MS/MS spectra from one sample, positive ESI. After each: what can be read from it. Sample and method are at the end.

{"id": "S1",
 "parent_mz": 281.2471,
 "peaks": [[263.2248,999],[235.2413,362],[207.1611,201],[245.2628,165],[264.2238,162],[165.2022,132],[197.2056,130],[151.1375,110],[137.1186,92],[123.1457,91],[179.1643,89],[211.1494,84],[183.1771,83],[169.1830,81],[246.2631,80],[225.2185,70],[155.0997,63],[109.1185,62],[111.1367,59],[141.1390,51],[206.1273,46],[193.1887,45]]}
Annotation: Best ion formula, uncertain: C18H33O2+. Much of the strong signal is not assigned to this ion. tR 19.3 min.

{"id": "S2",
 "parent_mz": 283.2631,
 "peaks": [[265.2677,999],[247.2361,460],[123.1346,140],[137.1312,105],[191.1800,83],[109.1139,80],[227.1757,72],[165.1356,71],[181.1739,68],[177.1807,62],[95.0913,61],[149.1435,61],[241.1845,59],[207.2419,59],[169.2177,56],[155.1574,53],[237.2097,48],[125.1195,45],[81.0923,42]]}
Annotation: Best ion formula, uncertain: C18H35O2+. Much of the strong signal is not assigned to this ion. tR 18.4 min.

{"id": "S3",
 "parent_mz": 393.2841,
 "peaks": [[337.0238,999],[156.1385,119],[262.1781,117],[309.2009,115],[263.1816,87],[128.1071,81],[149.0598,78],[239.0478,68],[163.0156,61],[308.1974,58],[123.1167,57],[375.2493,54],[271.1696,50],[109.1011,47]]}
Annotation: By mass alone: 156.1385 C9H18NO+, 128.1071 C7H14NO+, 123.1167 C9H15+. tR 17.4 min.

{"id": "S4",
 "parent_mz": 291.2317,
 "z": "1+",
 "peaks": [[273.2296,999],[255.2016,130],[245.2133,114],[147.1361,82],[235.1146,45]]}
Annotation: The ion is C19H31O2+. This scan alone may not settle the call. Much of the strong signal is not assigned to this ion. tR 17.5 min.

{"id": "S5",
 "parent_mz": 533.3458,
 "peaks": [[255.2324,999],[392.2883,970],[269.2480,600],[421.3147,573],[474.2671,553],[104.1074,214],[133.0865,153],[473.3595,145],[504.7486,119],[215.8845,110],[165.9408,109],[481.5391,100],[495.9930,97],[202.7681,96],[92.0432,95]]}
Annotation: By mass alone: 133.0865 C6H13O3+, 104.1074 C5H14NO+. Often a marker: 133.0865 (polyethylene glycol unit), 104.1074 (choline); isomers are possible. tR 19.0 min.

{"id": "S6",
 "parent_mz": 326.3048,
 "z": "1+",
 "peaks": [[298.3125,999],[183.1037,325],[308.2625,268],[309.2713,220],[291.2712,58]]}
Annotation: The ion is C20H40NO2+. tR 17.6 min.

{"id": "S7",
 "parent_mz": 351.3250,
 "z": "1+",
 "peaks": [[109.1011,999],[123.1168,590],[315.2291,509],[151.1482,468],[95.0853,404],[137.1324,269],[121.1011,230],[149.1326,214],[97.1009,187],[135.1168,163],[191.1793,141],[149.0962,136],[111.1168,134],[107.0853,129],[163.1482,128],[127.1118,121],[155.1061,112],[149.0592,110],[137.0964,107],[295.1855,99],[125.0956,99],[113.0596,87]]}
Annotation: Likely formula C23H42O2 ([M+H]+, ion C23H43O2+). Confidence 0.81. tR 17.8 min.
Peak formulas, by exact mass: m/z 95.0853 C7H11+; m/z 97.1009 C7H13+; m/z 107.0853 C8H11+; m/z 109.1011 C8H13+; m/z 111.1168 C8H15+; m/z 113.0596 C6H9O2+; m/z 121.1011 C9H13+; m/z 123.1168 C9H15+; m/z 125.0956 C8H13O+; m/z 127.1118 C8H15O+; m/z 135.1168 C10H15+; m/z 137.0964 C9H13O+; m/z 137.1324 C10H17+; m/z 149.0962 C10H13O+; m/z 149.1326 C11H17+; m/z 151.1482 C11H19+; m/z 155.1061 C9H15O2+; m/z 163.1482 C12H19+; m/z 191.1793 C14H23+

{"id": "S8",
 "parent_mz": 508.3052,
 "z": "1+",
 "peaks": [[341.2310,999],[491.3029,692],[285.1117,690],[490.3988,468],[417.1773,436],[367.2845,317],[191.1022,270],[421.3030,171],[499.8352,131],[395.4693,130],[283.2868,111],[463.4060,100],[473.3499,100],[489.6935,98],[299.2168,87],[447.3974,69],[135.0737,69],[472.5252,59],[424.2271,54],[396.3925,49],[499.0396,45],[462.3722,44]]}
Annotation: The ion is C31H42NO5+. This scan alone may not settle the call. tR 19.1 min.

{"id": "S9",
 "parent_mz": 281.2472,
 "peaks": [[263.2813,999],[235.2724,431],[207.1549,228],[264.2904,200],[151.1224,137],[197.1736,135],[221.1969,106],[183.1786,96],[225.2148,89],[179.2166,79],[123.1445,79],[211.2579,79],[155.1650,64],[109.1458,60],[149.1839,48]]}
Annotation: Best ion formula, uncertain: C18H33O2+. This scan alone may not settle the call. Much of the strong signal is not assigned to this ion. tR 18.3 min.

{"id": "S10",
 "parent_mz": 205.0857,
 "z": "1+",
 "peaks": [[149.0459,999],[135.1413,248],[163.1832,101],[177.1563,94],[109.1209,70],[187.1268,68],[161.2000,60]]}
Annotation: The ion is C12H13O3+. This scan alone may not settle the call. Much of the strong signal is not assigned to this ion. tR 17.5 min.

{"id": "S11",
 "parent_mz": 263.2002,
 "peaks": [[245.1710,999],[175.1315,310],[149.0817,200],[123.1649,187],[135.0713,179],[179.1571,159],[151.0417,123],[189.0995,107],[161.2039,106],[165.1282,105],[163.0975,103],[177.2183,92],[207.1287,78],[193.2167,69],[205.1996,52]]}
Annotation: The ion is C17H27O2+. This scan alone may not settle the call. Much of the strong signal is not assigned to this ion. tR 18.5 min.

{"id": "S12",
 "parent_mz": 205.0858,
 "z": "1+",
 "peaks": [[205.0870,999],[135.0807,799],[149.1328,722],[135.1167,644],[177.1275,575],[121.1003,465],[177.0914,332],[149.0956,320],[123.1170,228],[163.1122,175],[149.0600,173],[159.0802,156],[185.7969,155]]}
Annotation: Best ion formula, uncertain: C12H13O3+. tR 18.6 min.

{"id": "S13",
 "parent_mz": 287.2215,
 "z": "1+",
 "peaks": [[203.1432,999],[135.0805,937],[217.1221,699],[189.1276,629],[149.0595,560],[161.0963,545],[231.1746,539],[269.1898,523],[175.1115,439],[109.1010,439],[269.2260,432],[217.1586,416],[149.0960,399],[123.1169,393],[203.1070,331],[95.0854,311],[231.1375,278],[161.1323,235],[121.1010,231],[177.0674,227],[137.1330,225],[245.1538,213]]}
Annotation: Best ion formula, uncertain: C16H31O4+. The call may need more than this one scan. tR 17.7 min.

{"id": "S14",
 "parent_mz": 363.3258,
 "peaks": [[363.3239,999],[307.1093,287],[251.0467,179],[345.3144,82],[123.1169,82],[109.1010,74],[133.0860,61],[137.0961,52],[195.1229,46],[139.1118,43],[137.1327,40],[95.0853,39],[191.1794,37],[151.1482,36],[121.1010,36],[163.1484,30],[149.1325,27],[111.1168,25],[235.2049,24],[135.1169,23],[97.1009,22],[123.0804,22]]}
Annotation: Best ion formula, uncertain: C24H43O2+. tR 18.4 min.

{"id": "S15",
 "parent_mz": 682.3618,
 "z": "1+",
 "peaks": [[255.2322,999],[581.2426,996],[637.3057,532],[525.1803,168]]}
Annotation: Precursor loses C2H7N to 637.3057. Tentative formulas, best first: C31H56NO15+, score 0.30; C35H56NO10S+, score 0.09. tR 17.6 min.

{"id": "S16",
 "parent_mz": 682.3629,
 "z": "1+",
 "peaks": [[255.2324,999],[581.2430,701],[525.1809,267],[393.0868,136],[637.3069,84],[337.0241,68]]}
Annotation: Tentative formulas, best first: C31H56NO15+, score 0.75. If C31H56NO15+: assigned ions: 637.3069 C29H49O15+, 581.2430 C25H41O15+, 525.1809 C21H33O15+, 393.0868 C11H21O15+, 337.0241 C7H13O15+, 255.2324 C16H31O2+. tR 18.7 min.

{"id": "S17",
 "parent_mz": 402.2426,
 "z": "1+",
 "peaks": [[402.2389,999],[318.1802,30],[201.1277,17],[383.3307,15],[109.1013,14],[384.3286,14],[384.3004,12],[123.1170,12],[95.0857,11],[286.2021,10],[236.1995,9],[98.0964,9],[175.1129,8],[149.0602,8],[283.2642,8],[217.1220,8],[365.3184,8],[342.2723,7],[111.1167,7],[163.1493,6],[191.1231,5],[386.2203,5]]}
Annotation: By mass alone: 123.1170 C9H15+, 111.1167 C8H15+, 109.1013 C8H13+, 98.0964 C6H12N+, 95.0857 C7H11+. tR 18.1 min.

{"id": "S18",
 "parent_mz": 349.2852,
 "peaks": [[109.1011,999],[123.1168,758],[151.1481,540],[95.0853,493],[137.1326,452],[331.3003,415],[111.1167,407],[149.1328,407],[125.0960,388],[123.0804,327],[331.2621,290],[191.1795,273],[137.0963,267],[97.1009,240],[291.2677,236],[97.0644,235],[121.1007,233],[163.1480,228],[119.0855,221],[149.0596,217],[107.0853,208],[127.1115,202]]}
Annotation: By mass alone: 163.1480 C12H19+, 151.1481 C11H19+, 149.1328 C11H17+, 137.1326 C10H17+, 137.0963 C9H13O+, 127.1115 C8H15O+, 125.0960 C8H13O+, 123.1168 C9H15+, 123.0804 C8H11O+, 121.1007 C9H13+, 119.0855 C9H11+, 111.1167 C8H15+, 109.1011 C8H13+, 107.0853 C8H11+, 97.1009 C7H13+, 97.0644 C6H9O+, 95.0853 C7H11+. Tentative formulas, best first: C21H37N2O2+, score 0.40. tR 18.2 min.

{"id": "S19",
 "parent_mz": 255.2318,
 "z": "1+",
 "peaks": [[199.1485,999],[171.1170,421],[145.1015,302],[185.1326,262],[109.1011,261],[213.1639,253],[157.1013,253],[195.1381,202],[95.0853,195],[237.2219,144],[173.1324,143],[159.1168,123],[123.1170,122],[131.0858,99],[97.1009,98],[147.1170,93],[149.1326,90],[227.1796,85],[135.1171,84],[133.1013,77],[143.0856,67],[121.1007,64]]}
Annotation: Precursor loses H2O to 237.2219. By mass alone: 123.1170 C9H15+, 109.1011 C8H13+, 97.1009 C7H13+, 95.0853 C7H11+. tR 18.1 min.

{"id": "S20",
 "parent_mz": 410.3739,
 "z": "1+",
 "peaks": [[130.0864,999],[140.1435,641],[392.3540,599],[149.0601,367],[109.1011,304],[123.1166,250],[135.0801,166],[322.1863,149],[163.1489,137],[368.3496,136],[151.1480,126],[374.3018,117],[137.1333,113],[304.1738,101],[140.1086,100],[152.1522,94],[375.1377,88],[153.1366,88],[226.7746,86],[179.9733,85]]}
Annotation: By mass alone: 151.1480 C11H19+, 140.1435 C9H18N+, 135.0801 C9H11O+, 130.0864 C6H12NO2+, 123.1166 C9H15+, 109.1011 C8H13+. tR 18.5 min.

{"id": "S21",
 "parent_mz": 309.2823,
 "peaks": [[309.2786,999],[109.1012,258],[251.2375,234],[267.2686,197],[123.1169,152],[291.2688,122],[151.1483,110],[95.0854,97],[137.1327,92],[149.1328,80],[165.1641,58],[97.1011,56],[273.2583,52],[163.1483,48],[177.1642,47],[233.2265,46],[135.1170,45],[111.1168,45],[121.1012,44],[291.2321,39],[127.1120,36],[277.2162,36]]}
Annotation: By mass alone: 109.1012 C8H13+, 97.1011 C7H13+, 95.0854 C7H11+. tR 18.0 min.

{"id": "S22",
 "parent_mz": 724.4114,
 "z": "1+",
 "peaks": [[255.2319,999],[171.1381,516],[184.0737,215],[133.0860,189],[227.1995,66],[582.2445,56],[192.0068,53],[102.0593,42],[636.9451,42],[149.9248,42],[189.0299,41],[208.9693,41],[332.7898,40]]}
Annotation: By mass alone: 171.1381 C10H19O2+, 133.0860 C6H13O3+. Often a marker: 133.0860 (polyethylene glycol unit); isomers are possible. tR 17.6 min.

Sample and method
Organism: Homo sapiens
Instrument: LTQ Orbitrap Velos
Method: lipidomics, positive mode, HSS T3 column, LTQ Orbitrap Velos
Time: 24 h
Material: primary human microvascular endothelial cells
Extract: MPLEx chloroform phase (lipids)
Treatment: mock infection
Dataset: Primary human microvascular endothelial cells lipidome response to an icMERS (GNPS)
